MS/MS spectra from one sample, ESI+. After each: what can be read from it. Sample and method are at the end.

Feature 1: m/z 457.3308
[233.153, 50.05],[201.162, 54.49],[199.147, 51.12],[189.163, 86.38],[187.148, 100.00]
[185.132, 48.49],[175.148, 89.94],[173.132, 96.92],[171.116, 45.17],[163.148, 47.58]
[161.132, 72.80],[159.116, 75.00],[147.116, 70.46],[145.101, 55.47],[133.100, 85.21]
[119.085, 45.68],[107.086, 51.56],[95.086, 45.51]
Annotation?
Likely formula C29H44O4 ([M+H]+, ion C29H45O4+). Retention 323 s.
Peak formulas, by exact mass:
  m/z 95.086 C7H11+
  m/z 107.086 C8H11+
  m/z 119.085 C9H11+
  m/z 133.100 C10H13+
  m/z 145.101 C11H13+
  m/z 147.116 C11H15+
  m/z 159.116 C12H15+
  m/z 161.132 C12H17+
  m/z 163.148 C12H19+
  m/z 171.116 C13H15+
  m/z 173.132 C13H17+
  m/z 175.148 C13H19+
  m/z 185.132 C14H17+
  m/z 187.148 C14H19+
  m/z 189.163 C14H21+
  m/z 199.147 C15H19+
  m/z 201.162 C15H21+
  m/z 233.153 C15H21O2+
Chance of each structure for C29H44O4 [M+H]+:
  30-Norhederagenin, C=C1CCC2(C(=O)O)CCC3(C)C(=CCC4C5(C)CCC(O)C(C)(CO)C5CCC43C)C2C1, p=0.17
  not listed, p=0.83

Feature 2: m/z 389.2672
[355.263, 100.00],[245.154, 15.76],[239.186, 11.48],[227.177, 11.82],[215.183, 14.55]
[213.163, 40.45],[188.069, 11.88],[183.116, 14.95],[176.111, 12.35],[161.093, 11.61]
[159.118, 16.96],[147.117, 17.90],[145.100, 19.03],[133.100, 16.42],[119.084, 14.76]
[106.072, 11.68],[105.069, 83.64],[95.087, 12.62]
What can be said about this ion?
Tentative composition C24H37O4+. Class: Steroids and steroid derivatives. Retention 311 s.
Peak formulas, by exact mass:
  m/z 95.087 C7H11+
  m/z 105.069 C8H9+
  m/z 119.084 C9H11+
  m/z 133.100 C10H13+
  m/z 145.100 C11H13+
  m/z 147.117 C11H15+
  m/z 159.118 C12H15+
  m/z 183.116 C14H15+
  m/z 213.163 C16H21+
  m/z 227.177 C17H23+
  m/z 245.154 C16H21O2+

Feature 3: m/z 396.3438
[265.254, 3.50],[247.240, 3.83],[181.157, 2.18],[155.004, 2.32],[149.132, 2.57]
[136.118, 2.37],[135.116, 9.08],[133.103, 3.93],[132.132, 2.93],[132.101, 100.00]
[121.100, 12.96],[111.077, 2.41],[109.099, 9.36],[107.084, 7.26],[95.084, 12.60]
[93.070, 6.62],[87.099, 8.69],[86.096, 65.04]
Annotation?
A weak lead: FA 18:1 amide of leucine, C24H45NO3, [M+H]+. Retention 499 s.
Peak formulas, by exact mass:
  m/z 86.096 C5H12N+
  m/z 93.070 C7H9+
  m/z 95.084 C7H11+
  m/z 107.084 C8H11+
  m/z 109.099 C8H13+
  m/z 121.100 C9H13+
  m/z 132.101 C6H14NO2+
  m/z 135.116 C10H15+

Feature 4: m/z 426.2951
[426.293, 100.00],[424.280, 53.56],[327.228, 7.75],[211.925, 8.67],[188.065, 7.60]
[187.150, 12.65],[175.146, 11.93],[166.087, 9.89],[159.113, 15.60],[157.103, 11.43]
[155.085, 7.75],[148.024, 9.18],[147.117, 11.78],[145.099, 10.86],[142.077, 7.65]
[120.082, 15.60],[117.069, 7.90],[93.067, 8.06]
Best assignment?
The ion is C25H41NNaO3+. This ion alone may not settle the call. Retention 465 s.

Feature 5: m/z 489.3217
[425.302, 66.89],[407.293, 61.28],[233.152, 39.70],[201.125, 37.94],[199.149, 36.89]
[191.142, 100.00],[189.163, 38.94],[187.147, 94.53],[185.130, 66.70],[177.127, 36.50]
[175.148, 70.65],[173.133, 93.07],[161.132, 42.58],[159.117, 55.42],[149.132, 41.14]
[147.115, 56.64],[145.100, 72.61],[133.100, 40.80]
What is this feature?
Likely formula C29H44O6 ([M+H]+, ion C29H45O6+). Retention 294 s.
Peak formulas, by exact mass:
  m/z 133.100 C10H13+
  m/z 145.100 C11H13+
  m/z 147.115 C11H15+
  m/z 149.132 C11H17+
  m/z 159.117 C12H15+
  m/z 161.132 C12H17+
  m/z 175.148 C13H19+
  m/z 177.127 C12H17O+
  m/z 185.130 C14H17+
  m/z 187.147 C14H19+
  m/z 189.163 C14H21+
  m/z 191.142 C13H19O+
  m/z 199.149 C15H19+
  m/z 201.125 C14H17O+
  m/z 233.152 C15H21O2+
  m/z 407.293 C28H39O2+
  m/z 425.302 C28H41O3+
Chance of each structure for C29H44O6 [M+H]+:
  CC1(C)CCC2(C(=O)O)CCC3=C(CCC4C3(C)CCC3C4(C)CC(O)C(O)C3(C)C(=O)O)C2C1, p=0.15
  not listed, p=0.85

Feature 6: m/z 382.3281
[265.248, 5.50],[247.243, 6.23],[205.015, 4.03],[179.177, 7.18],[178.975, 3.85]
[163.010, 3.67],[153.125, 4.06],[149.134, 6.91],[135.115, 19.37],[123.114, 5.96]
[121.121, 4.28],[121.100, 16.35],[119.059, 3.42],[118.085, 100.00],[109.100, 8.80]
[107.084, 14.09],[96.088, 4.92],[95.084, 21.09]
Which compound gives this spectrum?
A weak lead: FA 18:1 amide of norvaline, C23H43NO3, [M+H]+. Retention 486 s.
Peak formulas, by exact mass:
  m/z 95.084 C7H11+
  m/z 107.084 C8H11+
  m/z 109.100 C8H13+
  m/z 118.085 C5H12NO2+
  m/z 121.100 C9H13+
  m/z 123.114 C9H15+
  m/z 135.115 C10H15+
  m/z 153.125 C10H17O+
  m/z 179.177 C13H23+
  m/z 247.243 C18H31+

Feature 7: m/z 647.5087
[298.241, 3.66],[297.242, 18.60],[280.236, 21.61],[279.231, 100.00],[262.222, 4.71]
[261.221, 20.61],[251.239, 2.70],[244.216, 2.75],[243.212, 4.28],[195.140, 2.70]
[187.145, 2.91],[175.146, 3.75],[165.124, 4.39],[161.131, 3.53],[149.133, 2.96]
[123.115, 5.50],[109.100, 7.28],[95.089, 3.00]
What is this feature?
Tentative composition C36H71O9+. Retention 362 s.
Peak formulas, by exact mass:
  m/z 109.100 C8H13+
  m/z 123.115 C9H15+
  m/z 261.221 C18H29O+
  m/z 279.231 C18H31O2+
  m/z 297.242 C18H33O3+

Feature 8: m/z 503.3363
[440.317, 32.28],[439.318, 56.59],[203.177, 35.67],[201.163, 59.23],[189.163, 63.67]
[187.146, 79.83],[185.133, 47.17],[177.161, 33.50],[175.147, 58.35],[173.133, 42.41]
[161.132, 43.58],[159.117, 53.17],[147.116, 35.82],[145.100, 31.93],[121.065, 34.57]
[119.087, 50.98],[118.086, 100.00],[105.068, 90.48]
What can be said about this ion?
The ion is C30H47O6+. Retention 316 s.
Peak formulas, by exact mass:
  m/z 105.068 C8H9+
  m/z 121.065 C8H9O+
  m/z 145.100 C11H13+
  m/z 147.116 C11H15+
  m/z 159.117 C12H15+
  m/z 161.132 C12H17+
  m/z 175.147 C13H19+
  m/z 177.161 C13H21+
  m/z 187.146 C14H19+
  m/z 189.163 C14H21+
  m/z 201.163 C15H21+
  m/z 203.177 C15H23+
  m/z 439.318 C29H43O3+
Chance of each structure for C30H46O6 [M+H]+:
  ilexgeninA, CC1CCC2(C(=O)O)CCC3(C)C(=CCC4C5(C)CCC(O)C(C)(C(=O)O)C5CCC43C)C2C1(C)O, p=0.04
  Medicagenic acid, CC1(C)CCC2(C(=O)O)CCC3(C)C(=CCC4C5(C)CC(O)C(O)C(C)(C(=O)O)C5CCC43C)C2C1, p=0.04
  16-Hydroxygypsogenic acid, CC1(C)CCC2(C(=O)O)C(O)CC3(C)C(=CCC4C5(C)CCC(O)C(C)(C(=O)O)C5CCC43C)C2C1, p=0.03
  not listed, p=0.89

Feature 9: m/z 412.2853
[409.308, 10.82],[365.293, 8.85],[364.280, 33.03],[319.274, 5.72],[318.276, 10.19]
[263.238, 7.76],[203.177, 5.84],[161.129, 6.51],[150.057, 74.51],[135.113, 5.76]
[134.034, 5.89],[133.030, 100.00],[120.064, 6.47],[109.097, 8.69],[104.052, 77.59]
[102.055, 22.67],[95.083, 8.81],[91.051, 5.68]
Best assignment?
A weak lead: FA 18:2 amide of methionine, C23H41NO3S, [M+H]+. Retention 460 s.
Peak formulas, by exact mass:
  m/z 102.055 C4H8NO2+
  m/z 104.052 C4H10NS+
  m/z 120.064 C4H10NO3+
  m/z 133.030 C5H9O2S+
  m/z 150.057 C5H12NO2S+
  m/z 203.177 C15H23+
  m/z 263.238 C18H31O+
  m/z 318.276 C21H36NO+
  m/z 364.280 C22H38NO3+

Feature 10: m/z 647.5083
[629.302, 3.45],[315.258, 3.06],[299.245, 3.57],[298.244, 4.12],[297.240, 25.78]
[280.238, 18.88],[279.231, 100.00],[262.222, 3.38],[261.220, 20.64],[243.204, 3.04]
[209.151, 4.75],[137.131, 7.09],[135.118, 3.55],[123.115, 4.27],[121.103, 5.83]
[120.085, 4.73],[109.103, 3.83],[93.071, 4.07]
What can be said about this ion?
Tentative composition C36H71O9+. A better scan would help confirm this. Retention 369 s.
Peak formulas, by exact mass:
  m/z 93.071 C7H9+
  m/z 123.115 C9H15+
  m/z 137.131 C10H17+
  m/z 209.151 C13H21O2+
  m/z 261.220 C18H29O+
  m/z 279.231 C18H31O2+
  m/z 297.240 C18H33O3+
Chance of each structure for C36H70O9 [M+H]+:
  O=C(O)CCCCCCCC(O)C(O)CCCCCCCCOC(=O)CCCCCCCC(O)C(O)CCCCCCCCO, p=0.11
  1-(O-glucopyranosyl)-27-keto-(1,3R,29R)-triacontanetriol, CC(O)CC(=O)CCCCCCCCCCCCCCCCCCCCCCCC(O)CCOC1OC(CO)C(O)C(O)C1O, p=0.05
  not listed, p=0.84

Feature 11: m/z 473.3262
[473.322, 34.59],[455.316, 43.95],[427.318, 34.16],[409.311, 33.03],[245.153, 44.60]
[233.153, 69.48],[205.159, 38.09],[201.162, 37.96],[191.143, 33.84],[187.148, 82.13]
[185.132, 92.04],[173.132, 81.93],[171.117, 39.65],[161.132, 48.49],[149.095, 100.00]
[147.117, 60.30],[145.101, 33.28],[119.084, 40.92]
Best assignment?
The ion is C29H45O5+. A better scan would help confirm this. Retention 333 s.
Peak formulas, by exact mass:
  m/z 119.084 C9H11+
  m/z 145.101 C11H13+
  m/z 147.117 C11H15+
  m/z 149.095 C10H13O+
  m/z 161.132 C12H17+
  m/z 171.117 C13H15+
  m/z 173.132 C13H17+
  m/z 185.132 C14H17+
  m/z 187.148 C14H19+
  m/z 191.143 C13H19O+
  m/z 201.162 C15H21+
  m/z 205.159 C14H21O+
  m/z 233.153 C15H21O2+
  m/z 245.153 C16H21O2+
  m/z 409.311 C28H41O2+
  m/z 427.318 C28H43O3+
  m/z 455.316 C29H43O4+
  m/z 473.322 C29H45O5+ (precursor)
Chance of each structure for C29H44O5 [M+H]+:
  Hecogenin acetate, CC(=O)OC1CCC2(C)C(CCC3C2CC(=O)C2(C)C3CC3OC4(CCC(C)CO4)C(C)C32)C1, p=0.12
  not listed, p=0.88

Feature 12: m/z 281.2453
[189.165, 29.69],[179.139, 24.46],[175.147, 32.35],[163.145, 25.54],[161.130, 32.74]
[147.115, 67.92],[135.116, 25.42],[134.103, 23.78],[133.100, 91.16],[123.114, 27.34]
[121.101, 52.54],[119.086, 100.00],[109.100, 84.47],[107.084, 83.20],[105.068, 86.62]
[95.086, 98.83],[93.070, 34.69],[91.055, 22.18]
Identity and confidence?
Likely formula C18H32O2 ([M+H]+, ion C18H33O2+). Retention 476 s.
Peak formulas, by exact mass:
  m/z 91.055 C7H7+
  m/z 93.070 C7H9+
  m/z 95.086 C7H11+
  m/z 105.068 C8H9+
  m/z 107.084 C8H11+
  m/z 109.100 C8H13+
  m/z 119.086 C9H11+
  m/z 121.101 C9H13+
  m/z 123.114 C9H15+
  m/z 133.100 C10H13+
  m/z 135.116 C10H15+
  m/z 147.115 C11H15+
  m/z 163.145 C12H19+

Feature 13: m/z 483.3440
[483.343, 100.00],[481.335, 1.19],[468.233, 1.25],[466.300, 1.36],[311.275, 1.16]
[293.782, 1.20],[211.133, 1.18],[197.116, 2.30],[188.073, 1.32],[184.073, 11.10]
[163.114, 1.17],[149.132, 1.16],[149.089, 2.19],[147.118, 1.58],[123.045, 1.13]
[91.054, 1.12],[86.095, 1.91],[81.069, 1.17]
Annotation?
Small ions: 86.095 C5H12N+. Retention 368 s.

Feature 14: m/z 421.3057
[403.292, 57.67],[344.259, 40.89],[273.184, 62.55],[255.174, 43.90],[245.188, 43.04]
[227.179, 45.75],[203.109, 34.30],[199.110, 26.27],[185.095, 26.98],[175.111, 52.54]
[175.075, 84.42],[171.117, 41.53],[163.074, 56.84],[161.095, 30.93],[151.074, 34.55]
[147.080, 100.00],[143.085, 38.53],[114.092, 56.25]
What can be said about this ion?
Tentative composition C24H41N2O4+. Retention 336 s.
Peak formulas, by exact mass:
  m/z 114.092 C6H12NO+
  m/z 143.085 C11H11+
  m/z 147.080 C10H11O+
  m/z 151.074 C9H11O2+
  m/z 161.095 C11H13O+
  m/z 163.074 C10H11O2+
  m/z 171.117 C13H15+
  m/z 175.075 C11H11O2+
  m/z 175.111 C12H15O+
  m/z 185.095 C13H13O+
  m/z 199.110 C14H15O+
  m/z 227.179 C17H23+
  m/z 245.188 C17H25O+
  m/z 273.184 C18H25O2+
  m/z 344.259 C22H34NO2+
  m/z 403.292 C24H39N2O3+

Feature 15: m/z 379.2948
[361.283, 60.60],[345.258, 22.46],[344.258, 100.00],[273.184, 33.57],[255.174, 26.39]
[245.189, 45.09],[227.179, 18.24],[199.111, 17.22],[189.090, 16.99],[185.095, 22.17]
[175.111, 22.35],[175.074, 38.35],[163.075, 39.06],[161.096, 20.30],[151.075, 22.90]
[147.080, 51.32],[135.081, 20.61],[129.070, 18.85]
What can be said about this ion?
Tentative composition C22H39N2O3+. Retention 289 s.
Peak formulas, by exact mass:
  m/z 129.070 C10H9+
  m/z 135.081 C9H11O+
  m/z 147.080 C10H11O+
  m/z 151.075 C9H11O2+
  m/z 161.096 C11H13O+
  m/z 163.075 C10H11O2+
  m/z 175.074 C11H11O2+
  m/z 175.111 C12H15O+
  m/z 185.095 C13H13O+
  m/z 189.090 C12H13O2+
  m/z 199.111 C14H15O+
  m/z 245.189 C17H25O+
  m/z 344.258 C22H34NO2+
  m/z 361.283 C22H37N2O2+

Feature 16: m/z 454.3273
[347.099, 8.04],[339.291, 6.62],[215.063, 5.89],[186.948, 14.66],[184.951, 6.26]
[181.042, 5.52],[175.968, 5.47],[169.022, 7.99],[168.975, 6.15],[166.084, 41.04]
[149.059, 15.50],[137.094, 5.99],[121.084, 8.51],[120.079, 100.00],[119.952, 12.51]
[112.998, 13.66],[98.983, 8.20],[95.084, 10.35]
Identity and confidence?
Likely formula C29H43NO3 ([M+H]+, ion C29H44NO3+). Retention 490 s.
Peak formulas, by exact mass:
  m/z 95.084 C7H11+
  m/z 120.079 C8H10N+
  m/z 137.094 C9H13O+
  m/z 149.059 C9H9O2+
  m/z 166.084 C9H12NO2+

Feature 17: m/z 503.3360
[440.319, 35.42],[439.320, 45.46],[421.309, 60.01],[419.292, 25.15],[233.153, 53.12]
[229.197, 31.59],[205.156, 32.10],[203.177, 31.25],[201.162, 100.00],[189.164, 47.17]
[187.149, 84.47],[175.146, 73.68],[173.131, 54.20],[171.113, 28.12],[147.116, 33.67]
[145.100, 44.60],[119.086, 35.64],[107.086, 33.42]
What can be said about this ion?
Likely ilexgeninA, CC1CCC2(C(=O)O)CCC3(C)C(=CCC4C5(C)CCC(O)C(C)(C(=O)O)C5CCC43C)C2C1(C)O or a close isomer (C30H46O6, [M+H]+). Class: Prenol lipids. Retention 337 s.
Peak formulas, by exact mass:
  m/z 107.086 C8H11+
  m/z 119.086 C9H11+
  m/z 145.100 C11H13+
  m/z 147.116 C11H15+
  m/z 173.131 C13H17+
  m/z 175.146 C13H19+
  m/z 187.149 C14H19+
  m/z 189.164 C14H21+
  m/z 201.162 C15H21+
  m/z 203.177 C15H23+
  m/z 205.156 C14H21O+
  m/z 233.153 C15H21O2+
  m/z 419.292 C29H39O2+
  m/z 421.309 C29H41O2+
  m/z 439.320 C29H43O3+
Chance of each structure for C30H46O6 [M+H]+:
  ilexgeninA, CC1CCC2(C(=O)O)CCC3(C)C(=CCC4C5(C)CCC(O)C(C)(C(=O)O)C5CCC43C)C2C1(C)O, p=0.13
  1-Hydroxy-2-oxopomolic acid, CC1CCC2(C(=O)O)CCC3(C)C(=CCC4C5(C)C(O)C(=O)C(O)C(C)(C)C5CCC43C)C2C1(C)O, p=0.04
  not listed, p=0.83

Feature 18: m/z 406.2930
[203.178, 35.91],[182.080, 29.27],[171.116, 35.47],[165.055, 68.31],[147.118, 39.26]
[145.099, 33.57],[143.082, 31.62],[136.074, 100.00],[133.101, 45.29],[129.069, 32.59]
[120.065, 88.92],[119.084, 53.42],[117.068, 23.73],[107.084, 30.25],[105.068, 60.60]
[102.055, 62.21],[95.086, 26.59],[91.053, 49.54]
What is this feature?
Likely Tyr-C15:0, CCCCCCCCCCCCCCC(=O)NC(Cc1ccc(O)cc1)C(=O)O or a close isomer (C24H39NO4, [M+H]+). Class: Carboxylic acids and derivatives. Retention 424 s.
Peak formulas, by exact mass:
  m/z 91.053 C7H7+
  m/z 95.086 C7H11+
  m/z 102.055 C4H8NO2+
  m/z 105.068 C8H9+
  m/z 107.084 C8H11+
  m/z 117.068 C9H9+
  m/z 119.084 C9H11+
  m/z 120.065 C4H10NO3+
  m/z 129.069 C10H9+
  m/z 133.101 C10H13+
  m/z 136.074 C8H10NO+
  m/z 145.099 C11H13+
  m/z 147.118 C11H15+
  m/z 165.055 C9H9O3+
  m/z 171.116 C13H15+
  m/z 182.080 C9H12NO3+
  m/z 203.178 C15H23+
Chance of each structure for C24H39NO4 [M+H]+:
  Tyr-C15:0, CCCCCCCCCCCCCCC(=O)NC(Cc1ccc(O)cc1)C(=O)O, p=0.80
  not listed, p=0.20

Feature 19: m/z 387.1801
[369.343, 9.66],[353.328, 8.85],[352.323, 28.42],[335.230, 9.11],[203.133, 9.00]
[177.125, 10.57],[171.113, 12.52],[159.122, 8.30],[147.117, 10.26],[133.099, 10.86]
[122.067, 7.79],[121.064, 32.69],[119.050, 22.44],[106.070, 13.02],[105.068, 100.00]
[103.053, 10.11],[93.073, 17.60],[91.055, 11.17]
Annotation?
Tentatively Cc1ccc(C2OC3COC(c4ccc(C)cc4)OC3C(C(O)CO)O2)cc1 or a related isomer (C22H26O6, [M+H]+). Retention 327 s.
Peak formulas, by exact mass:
  m/z 91.055 C7H7+
  m/z 103.053 C8H7+
  m/z 105.068 C8H9+
  m/z 119.050 C8H7O+
  m/z 121.064 C8H9O+
  m/z 133.099 C10H13+
  m/z 147.117 C11H15+
  m/z 177.125 C12H17O+
Chance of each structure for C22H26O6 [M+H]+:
  Cc1ccc(C2OC3COC(c4ccc(C)cc4)OC3C(C(O)CO)O2)cc1, p=0.40
  Cc1ccc(C2OC3COC(c4ccccc4C)OC3C(C(O)CO)O2)cc1, p=0.06
  Cc1cccc(C2OC3COC(c4cccc(C)c4)OC3C(C(O)CO)O2)c1, p=0.05
  not listed, p=0.49

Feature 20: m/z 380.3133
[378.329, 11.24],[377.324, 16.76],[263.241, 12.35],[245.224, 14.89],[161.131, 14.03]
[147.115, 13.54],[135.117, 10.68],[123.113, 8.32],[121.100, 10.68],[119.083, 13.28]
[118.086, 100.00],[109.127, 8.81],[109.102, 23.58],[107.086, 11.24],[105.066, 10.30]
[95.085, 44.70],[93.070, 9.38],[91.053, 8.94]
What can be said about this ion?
A weak lead: FA 18:2 amide of norvaline, C23H41NO3, [M+H]+. Retention 464 s.
Peak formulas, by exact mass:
  m/z 91.053 C7H7+
  m/z 93.070 C7H9+
  m/z 95.085 C7H11+
  m/z 107.086 C8H11+
  m/z 109.102 C8H13+
  m/z 118.086 C5H12NO2+
  m/z 119.083 C9H11+
  m/z 121.100 C9H13+
  m/z 135.117 C10H15+
  m/z 147.115 C11H15+
  m/z 161.131 C12H17+
  m/z 245.224 C18H29+

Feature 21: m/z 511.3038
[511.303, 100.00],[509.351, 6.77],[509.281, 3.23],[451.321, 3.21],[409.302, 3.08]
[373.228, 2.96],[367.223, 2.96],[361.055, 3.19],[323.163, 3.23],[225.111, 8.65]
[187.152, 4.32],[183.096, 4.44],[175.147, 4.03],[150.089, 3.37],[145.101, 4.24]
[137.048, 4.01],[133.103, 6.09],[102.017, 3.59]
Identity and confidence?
Tentative composition C29H44NaO6+. A better scan would help confirm this. Retention 295 s.

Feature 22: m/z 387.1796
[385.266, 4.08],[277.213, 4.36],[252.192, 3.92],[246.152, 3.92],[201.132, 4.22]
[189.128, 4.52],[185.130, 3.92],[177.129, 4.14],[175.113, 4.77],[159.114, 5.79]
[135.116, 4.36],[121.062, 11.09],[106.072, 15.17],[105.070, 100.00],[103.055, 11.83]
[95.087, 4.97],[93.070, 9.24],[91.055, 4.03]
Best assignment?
Likely formula C22H26O6 ([M+H]+, ion C22H27O6+). Retention 313 s.
Peak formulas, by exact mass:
  m/z 91.055 C7H7+
  m/z 93.070 C7H9+
  m/z 103.055 C8H7+
  m/z 105.070 C8H9+
  m/z 121.062 C8H9O+
  m/z 135.116 C10H15+
  m/z 159.114 C12H15+
  m/z 189.128 C13H17O+
Chance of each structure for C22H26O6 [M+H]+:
  Cc1ccc(C2OC3COC(c4ccc(C)cc4)OC3C(C(O)CO)O2)cc1, p=0.46
  Cc1ccc(C2OC3COC(c4ccccc4C)OC3C(C(O)CO)O2)cc1, p=0.10
  Cc1cccc(C2OC3COC(c4cccc(C)c4)OC3C(C(O)CO)O2)c1, p=0.05
  not listed, p=0.39

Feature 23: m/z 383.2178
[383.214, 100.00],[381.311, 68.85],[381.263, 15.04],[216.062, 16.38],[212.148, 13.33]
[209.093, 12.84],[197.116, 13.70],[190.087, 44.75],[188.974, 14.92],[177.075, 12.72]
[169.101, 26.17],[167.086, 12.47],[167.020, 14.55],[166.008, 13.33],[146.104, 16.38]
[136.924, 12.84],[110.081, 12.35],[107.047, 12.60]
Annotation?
Tentative composition C22H32NaO4+. A better scan would help confirm this. Some main peaks are unassigned, so the spectrum may be mixed. Retention 364 s.

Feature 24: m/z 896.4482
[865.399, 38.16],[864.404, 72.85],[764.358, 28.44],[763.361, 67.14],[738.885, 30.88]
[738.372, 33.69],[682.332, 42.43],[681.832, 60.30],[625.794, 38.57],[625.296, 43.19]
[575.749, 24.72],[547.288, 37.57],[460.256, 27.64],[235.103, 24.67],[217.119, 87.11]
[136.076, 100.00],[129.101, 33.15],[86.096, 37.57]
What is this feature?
Neutral losses: CH5N to 865.399. Small ions: 86.096 C5H12N+. Often a marker: 86.096 (leucine or isoleucine immonium); isomers are possible. Retention 294 s.

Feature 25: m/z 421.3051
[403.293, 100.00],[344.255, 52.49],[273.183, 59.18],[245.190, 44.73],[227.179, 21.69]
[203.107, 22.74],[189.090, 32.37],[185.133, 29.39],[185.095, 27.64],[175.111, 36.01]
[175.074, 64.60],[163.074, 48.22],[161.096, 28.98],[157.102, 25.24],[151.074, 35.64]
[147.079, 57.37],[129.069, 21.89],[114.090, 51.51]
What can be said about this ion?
Likely formula C24H40N2O4 ([M+H]+, ion C24H41N2O4+). Retention 331 s.
Peak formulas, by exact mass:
  m/z 114.090 C6H12NO+
  m/z 129.069 C10H9+
  m/z 147.079 C10H11O+
  m/z 151.074 C9H11O2+
  m/z 161.096 C11H13O+
  m/z 163.074 C10H11O2+
  m/z 175.074 C11H11O2+
  m/z 175.111 C12H15O+
  m/z 185.095 C13H13O+
  m/z 185.133 C14H17+
  m/z 189.090 C12H13O2+
  m/z 203.107 C13H15O2+
  m/z 227.179 C17H23+
  m/z 245.190 C17H25O+
  m/z 273.183 C18H25O2+
  m/z 344.255 C22H34NO2+
  m/z 403.293 C24H39N2O3+

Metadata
Organism or sample type: Mus musculus
Mass spectrometer: impact
This injection: extract: methanol-water (1:1); material: caecum tissue; health: healthy; method: C18 RP-UHPLC, Bruker Maxis Impact, positive ESI
Study: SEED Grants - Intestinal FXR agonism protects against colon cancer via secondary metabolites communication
